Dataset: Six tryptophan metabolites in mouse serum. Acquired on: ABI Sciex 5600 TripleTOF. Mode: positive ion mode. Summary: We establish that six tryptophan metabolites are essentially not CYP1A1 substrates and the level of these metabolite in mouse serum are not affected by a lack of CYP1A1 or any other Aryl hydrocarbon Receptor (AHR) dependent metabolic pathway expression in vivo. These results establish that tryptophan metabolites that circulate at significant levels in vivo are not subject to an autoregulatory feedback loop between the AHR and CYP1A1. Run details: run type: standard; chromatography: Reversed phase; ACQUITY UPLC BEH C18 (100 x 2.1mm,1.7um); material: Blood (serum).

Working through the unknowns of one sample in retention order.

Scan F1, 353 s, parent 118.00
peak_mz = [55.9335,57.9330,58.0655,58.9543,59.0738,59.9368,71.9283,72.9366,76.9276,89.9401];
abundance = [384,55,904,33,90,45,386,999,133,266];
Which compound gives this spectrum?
Likely inorganic or metal-containing ion.

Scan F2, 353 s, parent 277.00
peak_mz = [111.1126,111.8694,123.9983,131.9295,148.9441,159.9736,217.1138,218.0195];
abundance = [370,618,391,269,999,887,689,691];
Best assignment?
Likely inorganic or metal-containing ion. A better scan would help confirm this.

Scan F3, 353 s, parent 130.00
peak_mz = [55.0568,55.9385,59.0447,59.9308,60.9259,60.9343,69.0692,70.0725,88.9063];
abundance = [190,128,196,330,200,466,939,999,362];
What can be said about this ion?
Likely inorganic or metal-containing ion. A better scan would help confirm this.

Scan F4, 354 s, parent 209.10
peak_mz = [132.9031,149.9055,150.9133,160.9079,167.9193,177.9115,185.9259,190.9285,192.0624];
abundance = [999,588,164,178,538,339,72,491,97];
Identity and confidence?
Likely inorganic or metal-containing ion.

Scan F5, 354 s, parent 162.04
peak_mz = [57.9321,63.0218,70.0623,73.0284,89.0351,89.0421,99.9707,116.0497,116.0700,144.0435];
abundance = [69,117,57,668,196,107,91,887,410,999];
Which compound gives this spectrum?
Unknown.

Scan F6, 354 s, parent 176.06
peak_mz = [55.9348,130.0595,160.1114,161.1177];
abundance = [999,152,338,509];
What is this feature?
Likely inorganic or metal-containing ion. A better scan would help confirm this.

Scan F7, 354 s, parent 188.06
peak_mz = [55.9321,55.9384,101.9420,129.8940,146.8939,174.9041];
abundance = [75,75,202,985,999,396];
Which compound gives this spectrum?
Likely inorganic or metal-containing ion.

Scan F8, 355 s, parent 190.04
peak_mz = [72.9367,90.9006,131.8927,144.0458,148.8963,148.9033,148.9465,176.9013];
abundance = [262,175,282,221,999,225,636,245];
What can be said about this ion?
Likely inorganic or metal-containing ion. A better scan would help confirm this.

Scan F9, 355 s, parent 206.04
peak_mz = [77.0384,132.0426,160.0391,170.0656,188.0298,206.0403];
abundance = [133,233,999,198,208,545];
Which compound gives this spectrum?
Likely siloxane background ion. A better scan would help confirm this.

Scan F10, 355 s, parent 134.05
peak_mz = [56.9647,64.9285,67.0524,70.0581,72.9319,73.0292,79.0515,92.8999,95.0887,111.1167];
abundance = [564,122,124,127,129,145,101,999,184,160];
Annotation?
Likely inorganic or metal-containing ion. A better scan would help confirm this.

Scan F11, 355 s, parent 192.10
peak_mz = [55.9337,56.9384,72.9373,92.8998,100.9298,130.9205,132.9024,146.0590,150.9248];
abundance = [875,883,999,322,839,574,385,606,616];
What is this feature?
Likely inorganic or metal-containing ion.

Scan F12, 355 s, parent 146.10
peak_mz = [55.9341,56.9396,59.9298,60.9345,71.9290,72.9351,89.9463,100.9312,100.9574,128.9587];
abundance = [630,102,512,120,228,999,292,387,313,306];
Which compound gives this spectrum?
Likely inorganic or metal-containing ion.

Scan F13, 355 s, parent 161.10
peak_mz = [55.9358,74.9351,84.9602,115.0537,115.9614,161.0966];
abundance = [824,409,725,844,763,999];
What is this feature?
Likely inorganic or metal-containing ion. A better scan would help confirm this.

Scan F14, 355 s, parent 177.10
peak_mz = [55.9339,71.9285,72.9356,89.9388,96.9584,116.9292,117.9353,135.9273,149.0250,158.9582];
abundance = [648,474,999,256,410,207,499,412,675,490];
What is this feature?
Likely inorganic or metal-containing ion.

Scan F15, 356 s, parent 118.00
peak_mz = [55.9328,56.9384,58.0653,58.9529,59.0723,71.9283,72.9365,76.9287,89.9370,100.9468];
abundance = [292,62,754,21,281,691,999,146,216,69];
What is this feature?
Likely inorganic or metal-containing ion.

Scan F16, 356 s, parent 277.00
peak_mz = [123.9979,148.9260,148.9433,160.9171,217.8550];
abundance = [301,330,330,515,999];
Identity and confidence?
Likely inorganic or metal-containing ion. A better scan would help confirm this.

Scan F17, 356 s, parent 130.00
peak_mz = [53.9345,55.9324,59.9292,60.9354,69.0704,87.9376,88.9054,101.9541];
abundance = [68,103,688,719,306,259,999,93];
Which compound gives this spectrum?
Likely inorganic or metal-containing ion.

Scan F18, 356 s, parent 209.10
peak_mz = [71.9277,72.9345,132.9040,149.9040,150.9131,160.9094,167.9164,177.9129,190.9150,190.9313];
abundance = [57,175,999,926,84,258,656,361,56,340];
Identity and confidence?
Likely inorganic or metal-containing ion.

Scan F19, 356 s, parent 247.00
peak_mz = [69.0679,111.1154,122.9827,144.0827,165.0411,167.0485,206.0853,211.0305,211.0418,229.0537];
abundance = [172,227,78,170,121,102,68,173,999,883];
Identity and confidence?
Likely inorganic or metal-containing ion. A better scan would help confirm this.

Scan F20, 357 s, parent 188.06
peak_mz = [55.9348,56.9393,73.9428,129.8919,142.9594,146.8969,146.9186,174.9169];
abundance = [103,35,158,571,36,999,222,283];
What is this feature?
Likely inorganic or metal-containing ion.

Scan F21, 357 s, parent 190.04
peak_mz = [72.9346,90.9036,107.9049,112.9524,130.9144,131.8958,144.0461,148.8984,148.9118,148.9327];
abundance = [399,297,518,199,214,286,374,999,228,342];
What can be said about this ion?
Likely inorganic or metal-containing ion. A better scan would help confirm this.

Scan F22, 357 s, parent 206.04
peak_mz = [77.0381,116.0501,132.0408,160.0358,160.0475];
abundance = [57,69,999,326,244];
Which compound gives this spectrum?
Likely siloxane background ion. A better scan would help confirm this.

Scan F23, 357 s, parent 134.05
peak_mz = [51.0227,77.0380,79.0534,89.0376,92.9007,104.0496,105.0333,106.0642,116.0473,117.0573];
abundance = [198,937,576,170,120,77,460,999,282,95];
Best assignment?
Likely inorganic or metal-containing ion. A better scan would help confirm this.

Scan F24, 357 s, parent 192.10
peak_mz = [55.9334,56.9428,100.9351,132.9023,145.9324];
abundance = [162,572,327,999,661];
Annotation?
Likely inorganic or metal-containing ion. A better scan would help confirm this.

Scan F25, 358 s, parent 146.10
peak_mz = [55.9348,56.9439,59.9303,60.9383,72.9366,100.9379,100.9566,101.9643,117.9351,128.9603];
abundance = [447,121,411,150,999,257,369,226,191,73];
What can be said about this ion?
Likely inorganic or metal-containing ion.

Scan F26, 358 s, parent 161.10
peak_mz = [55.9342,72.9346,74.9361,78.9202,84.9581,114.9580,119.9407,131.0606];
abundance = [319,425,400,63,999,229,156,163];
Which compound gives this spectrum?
Likely inorganic or metal-containing ion.

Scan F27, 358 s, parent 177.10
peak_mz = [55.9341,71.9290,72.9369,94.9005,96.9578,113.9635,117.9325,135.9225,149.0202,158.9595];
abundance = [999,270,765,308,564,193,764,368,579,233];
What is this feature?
Likely inorganic or metal-containing ion.

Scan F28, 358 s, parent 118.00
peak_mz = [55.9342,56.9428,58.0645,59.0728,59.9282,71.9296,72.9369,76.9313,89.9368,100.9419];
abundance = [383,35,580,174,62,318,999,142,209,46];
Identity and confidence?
Likely inorganic or metal-containing ion.

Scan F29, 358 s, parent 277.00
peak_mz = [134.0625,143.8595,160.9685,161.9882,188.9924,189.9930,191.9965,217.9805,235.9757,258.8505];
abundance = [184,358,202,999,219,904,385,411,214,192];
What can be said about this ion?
Likely inorganic or metal-containing ion. A better scan would help confirm this.

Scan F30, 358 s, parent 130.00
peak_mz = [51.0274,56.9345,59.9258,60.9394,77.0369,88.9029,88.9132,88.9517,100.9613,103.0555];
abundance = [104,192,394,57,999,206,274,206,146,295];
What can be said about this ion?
Likely inorganic or metal-containing ion.

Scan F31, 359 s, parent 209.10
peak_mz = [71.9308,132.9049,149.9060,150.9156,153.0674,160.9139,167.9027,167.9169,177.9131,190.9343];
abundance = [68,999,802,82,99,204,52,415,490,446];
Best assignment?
Likely inorganic or metal-containing ion. The spectrum may be mixed.

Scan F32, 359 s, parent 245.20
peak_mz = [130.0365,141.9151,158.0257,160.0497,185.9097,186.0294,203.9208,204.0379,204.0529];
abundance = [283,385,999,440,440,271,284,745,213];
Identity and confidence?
Likely inorganic or metal-containing ion. A better scan would help confirm this.

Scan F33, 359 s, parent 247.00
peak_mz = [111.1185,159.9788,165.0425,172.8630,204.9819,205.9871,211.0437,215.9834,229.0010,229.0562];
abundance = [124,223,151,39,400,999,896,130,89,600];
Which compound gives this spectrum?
Likely inorganic or metal-containing ion. A better scan would help confirm this.

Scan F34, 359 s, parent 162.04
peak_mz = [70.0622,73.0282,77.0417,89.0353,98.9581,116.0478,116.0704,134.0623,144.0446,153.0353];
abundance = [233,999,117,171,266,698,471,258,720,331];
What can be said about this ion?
Unknown.
